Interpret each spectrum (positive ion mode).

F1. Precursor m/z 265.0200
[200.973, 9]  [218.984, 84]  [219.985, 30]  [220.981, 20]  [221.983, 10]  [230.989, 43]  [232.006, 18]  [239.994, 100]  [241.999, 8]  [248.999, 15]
Likely metal adduct ion. Confidence 0.61. RT = 0.2 min

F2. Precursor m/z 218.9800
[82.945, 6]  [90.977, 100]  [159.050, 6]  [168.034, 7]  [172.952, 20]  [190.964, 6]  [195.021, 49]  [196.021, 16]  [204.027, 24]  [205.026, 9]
Likely inorganic or metal-containing ion. This scan alone may not settle the call. Confidence 0.78. RT = 0.2 min

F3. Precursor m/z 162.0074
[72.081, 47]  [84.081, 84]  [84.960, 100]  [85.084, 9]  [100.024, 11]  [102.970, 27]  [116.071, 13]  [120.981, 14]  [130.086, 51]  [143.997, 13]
Probably not a sample metabolite as such: calcium adduct ion, CaC3H8NO4+. Confidence 0.68. RT = 0.2 min

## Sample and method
Sample origin: Homo sapiens
MS platform: Q Exactive
Preparation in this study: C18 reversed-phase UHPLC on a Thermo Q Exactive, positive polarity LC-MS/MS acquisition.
Material: blood plasma
Method: C18 RP-UHPLC, positive mode, Q Exactive
Study: ONR HumanStudy
Tags: Sleep
Accession: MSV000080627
